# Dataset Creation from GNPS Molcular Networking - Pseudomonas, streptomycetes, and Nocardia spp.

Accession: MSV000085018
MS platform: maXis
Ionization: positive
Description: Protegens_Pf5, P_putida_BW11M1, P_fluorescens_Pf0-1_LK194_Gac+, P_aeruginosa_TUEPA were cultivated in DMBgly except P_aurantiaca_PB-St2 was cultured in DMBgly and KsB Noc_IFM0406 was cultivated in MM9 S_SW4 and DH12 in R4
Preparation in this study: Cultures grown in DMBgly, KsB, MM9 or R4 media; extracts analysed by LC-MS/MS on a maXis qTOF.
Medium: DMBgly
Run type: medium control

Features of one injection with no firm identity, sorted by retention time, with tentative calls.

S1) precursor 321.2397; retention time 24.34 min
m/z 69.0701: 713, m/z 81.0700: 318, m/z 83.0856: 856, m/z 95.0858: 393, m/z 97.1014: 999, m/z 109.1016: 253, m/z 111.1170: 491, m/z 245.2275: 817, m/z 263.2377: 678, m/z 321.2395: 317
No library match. Formula candidates: C18H34NaO3+ 0.10. Low-mass fragments fit 111.1170 C8H15+, 109.1016 C8H13+, 97.1014 C7H13+, 95.0858 C7H11+, 83.0856 C6H11+, 81.0700 C6H9+, 69.0701 C5H9+.

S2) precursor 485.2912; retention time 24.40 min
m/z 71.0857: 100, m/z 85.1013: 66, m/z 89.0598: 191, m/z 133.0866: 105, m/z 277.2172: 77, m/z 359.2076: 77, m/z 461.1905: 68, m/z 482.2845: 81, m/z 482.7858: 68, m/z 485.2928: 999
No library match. Formula: undetermined. Low-mass fragments fit 133.0866 C6H13O3+, 89.0598 C4H9O2+, 85.1013 C6H13+, 71.0857 C5H11+.

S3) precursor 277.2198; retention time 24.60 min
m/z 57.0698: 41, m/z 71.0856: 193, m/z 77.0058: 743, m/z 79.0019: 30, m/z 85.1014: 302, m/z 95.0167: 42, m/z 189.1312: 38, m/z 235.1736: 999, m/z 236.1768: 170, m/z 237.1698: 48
Likely formula C15H32O2S ([M+H]+, ion C15H33O2S+). Class: Organooxygen compounds. (p = 0.73).
Peak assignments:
  235.1736: C12H27O2S+
  95.0167: C2H7O2S+
  85.1014: C6H13+
  77.0058: C2H5OS+
  71.0856: C5H11+
  57.0698: C4H9+
Candidates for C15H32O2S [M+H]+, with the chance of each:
  0.10 1-propan-2-ylsulfonyldodecane, CCCCCCCCCCCCS(=O)(=O)C(C)C
  0.04 CCCCCCCCCCS(=O)CCOC(C)C (in silico)
  0.86 none of these

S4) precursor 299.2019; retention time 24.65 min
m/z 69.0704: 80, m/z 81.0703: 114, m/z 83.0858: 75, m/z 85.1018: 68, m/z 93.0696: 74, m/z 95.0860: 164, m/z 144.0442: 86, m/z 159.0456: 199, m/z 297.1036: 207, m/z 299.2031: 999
Ion formula probably C15H32NaO2S+. Another ion of the same compound would help confirm this. (p = 0.72).
Peak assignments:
  299.2031: C15H32NaO2S+ (precursor)
  159.0456: C5H12NaO2S+
  95.0860: C7H11+
  93.0696: C7H9+
  85.1018: C6H13+
  83.0858: C6H11+
  81.0703: C6H9+
  69.0704: C5H9+

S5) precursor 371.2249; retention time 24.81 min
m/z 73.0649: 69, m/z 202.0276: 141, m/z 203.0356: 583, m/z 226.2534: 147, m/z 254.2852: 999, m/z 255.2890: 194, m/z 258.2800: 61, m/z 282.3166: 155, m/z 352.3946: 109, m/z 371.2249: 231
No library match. Formula: undetermined. Low-mass fragments fit 73.0649 C4H9O+.

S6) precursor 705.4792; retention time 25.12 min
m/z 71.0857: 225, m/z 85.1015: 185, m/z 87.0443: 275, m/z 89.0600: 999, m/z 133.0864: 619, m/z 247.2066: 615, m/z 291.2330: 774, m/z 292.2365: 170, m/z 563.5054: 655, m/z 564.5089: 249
Tentatively CCCCCCCCCc1ccc(OCCOCCOCCOCCOCCOCCOCCOCCOCCOCCOCCO)cc1 or a related isomer (C37H68O12, [M+H]+). Class: Phenol ethers. (p = 0.52).
Peak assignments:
  291.2330: C19H31O2+
  247.2066: C17H27O+
  133.0864: C6H13O3+
  89.0600: C4H9O2+
  87.0443: C4H7O2+
  85.1015: C6H13+
  71.0857: C5H11+
Candidates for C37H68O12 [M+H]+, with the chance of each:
  0.38 CCCCCCCCCc1ccc(OCCOCCOCCOCCOCCOCCOCCOCCOCCOCCOCCO)cc1
  0.04 CCCCCCC(C)(C)c1ccc(OCCOCCOCCOCCOCCOCCOCCOCCOCCOCCOCCO)cc1
  0.03 CCC(C)CCC(CC)c1ccc(OCCOCCOCCOCCOCCOCCOCCOCCOCCOCCOCCO)cc1
  0.55 none of these

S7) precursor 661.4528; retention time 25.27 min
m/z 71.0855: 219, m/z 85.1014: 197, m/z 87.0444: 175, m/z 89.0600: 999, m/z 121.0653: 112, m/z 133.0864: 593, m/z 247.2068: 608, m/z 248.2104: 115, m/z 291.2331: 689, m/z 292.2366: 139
Tentatively CCCCCCCCCc1ccc(OCCOCCOCCOCCOCCOCCOCCOCCOCCOCCO)cc1 or a related isomer (C35H64O11, [M+H]+). (p = 0.50).
Peak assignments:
  291.2331: C19H31O2+
  247.2068: C17H27O+
  133.0864: C6H13O3+
  121.0653: C8H9O+
  89.0600: C4H9O2+
  87.0444: C4H7O2+
  85.1014: C6H13+
  71.0855: C5H11+
Candidates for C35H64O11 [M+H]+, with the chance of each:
  0.24 CCCCCCCCCc1ccc(OCCOCCOCCOCCOCCOCCOCCOCCOCCOCCO)cc1
  0.06 CCCCCCCCCc1ccccc1OCCOCCOCCOCCOCCOCCOCCOCCOCCOCCO
  0.04 CCCCCCC(C)(C)c1ccc(OCCOCCOCCOCCOCCOCCOCCOCCOCCOCCO)cc1
  0.66 none of these

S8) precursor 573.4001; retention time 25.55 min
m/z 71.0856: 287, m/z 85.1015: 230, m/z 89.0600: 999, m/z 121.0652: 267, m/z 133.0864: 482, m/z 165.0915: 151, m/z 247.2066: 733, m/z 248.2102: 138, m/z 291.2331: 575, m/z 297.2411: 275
Tentatively CCCCCCCCCc1ccc(OCCOCCOCCOCCOCCOCCOCCOCCO)cc1 or a related isomer (C31H56O9, [M+H]+). Class: Phenol ethers. (p = 0.52).
Peak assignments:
  291.2331: C19H31O2+
  247.2066: C17H27O+
  165.0915: C10H13O2+
  121.0652: C8H9O+
  85.1015: C6H13+
  71.0856: C5H11+
Candidates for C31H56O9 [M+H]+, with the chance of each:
  0.25 CCCCCCCCCc1ccc(OCCOCCOCCOCCOCCOCCOCCOCCO)cc1
  0.06 CCCCCCC(C)(C)c1ccc(OCCOCCOCCOCCOCCOCCOCCOCCO)cc1
  0.03 CCC(C)CCC(CC)c1ccc(OCCOCCOCCOCCOCCOCCOCCOCCO)cc1
  0.66 none of these

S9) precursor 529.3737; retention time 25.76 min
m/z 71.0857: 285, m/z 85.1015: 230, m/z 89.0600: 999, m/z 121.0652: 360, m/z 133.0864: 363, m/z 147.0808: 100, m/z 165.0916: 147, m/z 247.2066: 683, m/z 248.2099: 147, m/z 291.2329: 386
Likely formula C29H52O8 ([M+H]+, ion C29H53O8+). (p = 0.97).
Peak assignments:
  291.2329: C19H31O2+
  247.2066: C17H27O+
  165.0916: C10H13O2+
  147.0808: C10H11O+
  121.0652: C8H9O+
  85.1015: C6H13+
  71.0857: C5H11+
Candidates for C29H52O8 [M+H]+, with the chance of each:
  0.22 CCCCCCCCCc1ccc(OCCOCCOCCOCCOCCOCCOCCO)cc1
  0.15 CCCCCCC(C)(C)c1ccc(OCCOCCOCCOCCOCCOCCOCCO)cc1
  0.63 none of these

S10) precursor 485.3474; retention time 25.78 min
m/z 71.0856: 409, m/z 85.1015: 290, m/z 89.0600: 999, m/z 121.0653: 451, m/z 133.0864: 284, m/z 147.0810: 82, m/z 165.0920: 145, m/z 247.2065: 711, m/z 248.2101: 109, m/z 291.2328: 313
Tentatively CCCCCCCCCc1ccc(OCCOCCOCCOCCOCCOCCO)cc1 or a related isomer (C27H48O7, [M+H]+). Class: Phenol ethers. (p = 0.53).
Peak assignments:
  291.2328: C19H31O2+
  247.2065: C17H27O+
  165.0920: C10H13O2+
  147.0810: C10H11O+
  121.0653: C8H9O+
  85.1015: C6H13+
  71.0856: C5H11+
Candidates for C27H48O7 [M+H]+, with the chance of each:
  0.32 CCCCCCCCCc1ccc(OCCOCCOCCOCCOCCOCCO)cc1
  0.12 CCCCCCC(C)(C)c1ccc(OCCOCCOCCOCCOCCOCCO)cc1
  0.04 CCC(C)CCC(CC)c1ccc(OCCOCCOCCOCCOCCOCCO)cc1
  0.52 none of these

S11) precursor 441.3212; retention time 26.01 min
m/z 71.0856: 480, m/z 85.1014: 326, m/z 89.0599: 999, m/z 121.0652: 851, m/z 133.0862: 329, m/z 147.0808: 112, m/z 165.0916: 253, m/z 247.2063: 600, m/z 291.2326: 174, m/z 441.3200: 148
Tentatively CCCCCCCCCc1ccc(OCCOCCOCCOCCOCCO)cc1 or a related isomer (C25H44O6, [M+H]+). A better scan would help confirm this. (p = 0.51).
Peak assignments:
  441.3200: C25H45O6+ (precursor)
  291.2326: C19H31O2+
  247.2063: C17H27O+
  165.0916: C10H13O2+
  147.0808: C10H11O+
  121.0652: C8H9O+
  85.1014: C6H13+
  71.0856: C5H11+
Candidates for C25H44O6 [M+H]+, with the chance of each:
  0.22 CCCCCCCCCc1ccc(OCCOCCOCCOCCOCCO)cc1
  0.11 CCCCCCC(C)(C)c1ccc(OCCOCCOCCOCCOCCO)cc1
  0.67 none of these

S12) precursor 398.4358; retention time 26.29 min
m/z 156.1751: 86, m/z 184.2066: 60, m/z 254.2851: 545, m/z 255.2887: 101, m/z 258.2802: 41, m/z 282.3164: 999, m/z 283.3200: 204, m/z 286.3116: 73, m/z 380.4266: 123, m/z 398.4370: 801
Tentatively decyl-hydroxy-dioctylazanium, CCCCCCCCCC[N+](O)(CCCCCCCC)CCCCCCCC or a related isomer (C26H56NO, [M]+). Class: Organonitrogen compounds. (p = 0.63).
Peak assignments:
  398.4370: C26H56NO+ (precursor)
  380.4266: C26H54N+
  286.3116: C18H40NO+
  282.3164: C19H40N+
  258.2802: C16H36NO+
  254.2851: C17H36N+
  184.2066: C12H26N+
  156.1751: C10H22N+
Candidates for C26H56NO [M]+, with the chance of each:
  0.63 decyl-hydroxy-dioctylazanium, CCCCCCCCCC[N+](O)(CCCCCCCC)CCCCCCCC
  0.37 none of these

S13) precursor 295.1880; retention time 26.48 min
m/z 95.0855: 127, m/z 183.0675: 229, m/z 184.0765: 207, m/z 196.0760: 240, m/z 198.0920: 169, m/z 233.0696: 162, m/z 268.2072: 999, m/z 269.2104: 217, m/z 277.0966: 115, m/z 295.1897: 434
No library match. Formula: undetermined. Low-mass fragments fit 95.0855 C7H11+.

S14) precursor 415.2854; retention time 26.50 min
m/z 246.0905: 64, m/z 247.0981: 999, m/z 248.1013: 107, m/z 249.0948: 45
Ion formula probably C21H44NaO4S+. (p = 0.61).
Peak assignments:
  247.0981: C9H20NaO4S+

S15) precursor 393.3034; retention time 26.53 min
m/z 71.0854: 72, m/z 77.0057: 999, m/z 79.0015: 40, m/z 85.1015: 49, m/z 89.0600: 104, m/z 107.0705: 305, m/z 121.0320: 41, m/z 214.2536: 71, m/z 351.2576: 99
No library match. Formula candidates: C21H45O4S+ 0.17. Low-mass fragments fit 107.0705 C4H11O3+, 89.0600 C4H9O2+, 71.0854 C5H11+.

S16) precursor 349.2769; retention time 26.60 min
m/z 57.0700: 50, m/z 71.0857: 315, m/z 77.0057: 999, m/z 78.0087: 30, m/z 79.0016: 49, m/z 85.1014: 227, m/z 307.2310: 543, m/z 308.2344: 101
Ion formula probably C19H41O3S+. (p = 0.53).
Peak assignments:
  307.2310: C16H35O3S+
  85.1014: C6H13+
  77.0057: C2H5OS+
  71.0857: C5H11+
  57.0700: C4H9+

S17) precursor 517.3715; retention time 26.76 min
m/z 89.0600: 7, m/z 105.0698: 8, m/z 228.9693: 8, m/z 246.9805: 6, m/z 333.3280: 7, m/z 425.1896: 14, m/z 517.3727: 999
Ion formula probably C26H54NaO8+. Another ion of the same compound would help confirm this.

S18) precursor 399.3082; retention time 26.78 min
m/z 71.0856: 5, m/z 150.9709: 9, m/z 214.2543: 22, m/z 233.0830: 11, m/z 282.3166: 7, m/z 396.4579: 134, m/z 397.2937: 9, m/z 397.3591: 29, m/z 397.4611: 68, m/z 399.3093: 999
Ion formula C21H44NaO5+; adduct and structure open. Another ion of the same compound would help confirm this.

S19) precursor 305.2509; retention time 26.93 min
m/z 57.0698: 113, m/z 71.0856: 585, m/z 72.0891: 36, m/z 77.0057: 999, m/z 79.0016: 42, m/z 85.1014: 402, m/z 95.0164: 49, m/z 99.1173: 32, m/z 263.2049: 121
Likely formula C17H36O2S ([M+H]+, ion C17H37O2S+). (p = 0.87).
Peak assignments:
  263.2049: C14H31O2S+
  95.0164: C2H7O2S+
  85.1014: C6H13+
  77.0057: C2H5OS+
  71.0856: C5H11+
  57.0698: C4H9+

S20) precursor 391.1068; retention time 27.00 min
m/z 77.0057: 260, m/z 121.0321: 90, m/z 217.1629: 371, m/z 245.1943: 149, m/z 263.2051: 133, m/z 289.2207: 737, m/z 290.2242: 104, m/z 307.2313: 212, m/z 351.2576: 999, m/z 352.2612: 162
Ion formula C21H21NaO4P+; adduct and structure open. Another ion of the same compound would help confirm this. Some main peaks are unassigned, so the spectrum may be mixed.

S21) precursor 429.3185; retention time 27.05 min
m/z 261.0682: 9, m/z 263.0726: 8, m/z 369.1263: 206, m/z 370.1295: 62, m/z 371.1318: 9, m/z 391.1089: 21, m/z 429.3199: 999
Ion formula C22H46NaO6+; adduct and structure open. Another ion of the same compound would help confirm this.

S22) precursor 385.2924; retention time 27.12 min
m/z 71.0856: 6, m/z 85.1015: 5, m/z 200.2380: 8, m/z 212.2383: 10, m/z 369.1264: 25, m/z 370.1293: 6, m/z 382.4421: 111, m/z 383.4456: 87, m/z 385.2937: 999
Ion formula C20H42NaO5+; adduct and structure open. Another ion of the same compound would help confirm this.

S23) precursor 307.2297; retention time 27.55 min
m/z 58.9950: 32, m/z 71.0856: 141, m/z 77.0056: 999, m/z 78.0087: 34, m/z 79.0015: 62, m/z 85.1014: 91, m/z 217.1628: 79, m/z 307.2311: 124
Tentatively 2-(2-dodecylsulfinylethoxy)ethanol, CCCCCCCCCCCCS(=O)CCOCCO or a related isomer (C16H34O3S, [M+H]+). (p = 0.52).
Peak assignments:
  307.2311: C16H35O3S+ (precursor)
  217.1628: C12H25OS+
  85.1014: C6H13+
  77.0056: C2H5OS+
  71.0856: C5H11+
Candidates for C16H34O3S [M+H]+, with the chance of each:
  0.42 2-(2-dodecylsulfinylethoxy)ethanol, CCCCCCCCCCCCS(=O)CCOCCO
  0.58 none of these

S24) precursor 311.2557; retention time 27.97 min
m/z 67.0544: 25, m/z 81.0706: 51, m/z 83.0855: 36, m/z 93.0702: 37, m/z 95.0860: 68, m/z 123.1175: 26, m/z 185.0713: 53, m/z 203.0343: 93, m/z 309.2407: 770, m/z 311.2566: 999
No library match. Formula: undetermined. Low-mass fragments fit 95.0860 C7H11+, 81.0706 C6H9+.

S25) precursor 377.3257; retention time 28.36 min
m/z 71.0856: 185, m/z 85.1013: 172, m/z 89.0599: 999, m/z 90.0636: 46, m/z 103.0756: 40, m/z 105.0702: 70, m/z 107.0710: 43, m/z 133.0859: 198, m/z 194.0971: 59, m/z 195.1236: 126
Tentatively 2-[2-[2-(2-tridecoxyethoxy)ethoxy]ethoxy]ethanol, CCCCCCCCCCCCCOCCOCCOCCOCCO or a related isomer (C21H44O5, [M+H]+). (p = 0.52).
Peak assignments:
  195.1236: C8H19O5+
  107.0710: C4H11O3+
  105.0702: C8H9+
  85.1013: C6H13+
  71.0856: C5H11+
Candidates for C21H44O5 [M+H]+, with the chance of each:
  0.34 2-[2-[2-(2-tridecoxyethoxy)ethoxy]ethoxy]ethanol, CCCCCCCCCCCCCOCCOCCOCCOCCO
  0.66 none of these

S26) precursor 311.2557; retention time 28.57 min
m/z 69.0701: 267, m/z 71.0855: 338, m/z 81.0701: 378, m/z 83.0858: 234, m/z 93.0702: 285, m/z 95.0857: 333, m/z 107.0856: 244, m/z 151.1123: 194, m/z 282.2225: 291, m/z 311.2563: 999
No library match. Formula: undetermined. Low-mass fragments fit 107.0856 C8H11+, 95.0857 C7H11+, 93.0702 C7H9+, 83.0858 C6H11+, 81.0701 C6H9+, 71.0855 C5H11+, 69.0701 C5H9+.

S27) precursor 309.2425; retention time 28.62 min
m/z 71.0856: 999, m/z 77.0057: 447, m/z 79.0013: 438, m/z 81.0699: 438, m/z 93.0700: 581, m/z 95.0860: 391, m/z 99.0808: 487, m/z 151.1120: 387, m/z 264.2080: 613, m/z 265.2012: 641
A weak lead: FA 18:3;O methyl ester, C19H32O3, [M+H]+. (p = 0.61).
Peak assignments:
  264.2080: C17H28O2+•
  151.1120: C10H15O+
  99.0808: C6H11O+
  95.0860: C7H11+
  93.0700: C7H9+
  81.0699: C6H9+
  71.0856: C5H11+

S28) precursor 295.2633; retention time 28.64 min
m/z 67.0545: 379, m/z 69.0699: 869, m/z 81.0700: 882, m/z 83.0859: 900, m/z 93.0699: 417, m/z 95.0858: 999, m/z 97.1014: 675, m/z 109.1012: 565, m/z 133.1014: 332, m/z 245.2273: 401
A weak lead: FA 18:1;O methyl ester, C19H36O3, [M+H-H2O]+. (p = 0.65).
Peak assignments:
  245.2273: C18H29+
  133.1014: C10H13+
  109.1012: C8H13+
  97.1014: C7H13+
  95.0858: C7H11+
  93.0699: C7H9+
  83.0859: C6H11+
  81.0700: C6H9+
  69.0699: C5H9+
  67.0545: C5H7+

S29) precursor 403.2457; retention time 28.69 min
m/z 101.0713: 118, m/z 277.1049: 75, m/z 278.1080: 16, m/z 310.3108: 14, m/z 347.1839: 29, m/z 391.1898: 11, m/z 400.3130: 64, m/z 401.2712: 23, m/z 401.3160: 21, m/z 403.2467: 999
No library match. Formula: undetermined. Mass differences fit C4H8 to 347.1839. Low-mass fragments fit 101.0713 C4H9N2O+.

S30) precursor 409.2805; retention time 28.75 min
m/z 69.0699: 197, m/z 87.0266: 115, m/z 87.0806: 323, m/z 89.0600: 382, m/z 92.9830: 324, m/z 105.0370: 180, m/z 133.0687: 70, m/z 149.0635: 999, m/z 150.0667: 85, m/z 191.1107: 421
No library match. Formula candidates: C21H45O3S2+ 0.20. Low-mass fragments fit 89.0600 C4H9O2+, 87.0806 C5H11O+, 69.0699 C5H9+.

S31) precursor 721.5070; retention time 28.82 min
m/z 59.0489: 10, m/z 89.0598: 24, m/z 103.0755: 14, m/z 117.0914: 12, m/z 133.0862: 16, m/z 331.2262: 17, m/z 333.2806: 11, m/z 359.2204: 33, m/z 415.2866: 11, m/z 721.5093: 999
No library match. Formula: undetermined. Low-mass fragments fit 133.0862 C6H13O3+, 117.0914 C6H13O2+, 103.0755 C5H11O2+, 89.0598 C4H9O2+, 59.0489 C3H7O+.

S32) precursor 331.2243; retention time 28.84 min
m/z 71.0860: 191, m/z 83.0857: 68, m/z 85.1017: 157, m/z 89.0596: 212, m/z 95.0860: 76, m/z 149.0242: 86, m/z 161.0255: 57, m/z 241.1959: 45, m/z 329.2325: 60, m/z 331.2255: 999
A weak lead: FA 18:3;O methyl ester, C19H32O3, [M+Na]+. Another ion of the same compound would help confirm this. (p = 0.70).
Peak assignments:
  331.2255: C19H32NaO3+ (precursor)
  241.1959: C18H25+
  95.0860: C7H11+
  85.1017: C6H13+
  83.0857: C6H11+
  71.0860: C5H11+

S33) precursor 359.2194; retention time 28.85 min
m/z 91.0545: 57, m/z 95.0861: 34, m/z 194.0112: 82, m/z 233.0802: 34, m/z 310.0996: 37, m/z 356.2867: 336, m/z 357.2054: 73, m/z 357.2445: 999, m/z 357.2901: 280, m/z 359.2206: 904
Ion formula probably C20H32NaO4+. Some main peaks are unassigned, so the spectrum may be mixed.

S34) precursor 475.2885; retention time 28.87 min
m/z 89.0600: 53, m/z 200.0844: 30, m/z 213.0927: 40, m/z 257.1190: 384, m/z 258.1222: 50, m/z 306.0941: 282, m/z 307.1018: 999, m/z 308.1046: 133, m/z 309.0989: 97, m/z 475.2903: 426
Ion formula probably C23H48NaO4S2+. (p = 0.51).
Peak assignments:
  475.2903: C23H48NaO4S2+ (precursor)
  307.1018: C11H24NaO4S2+
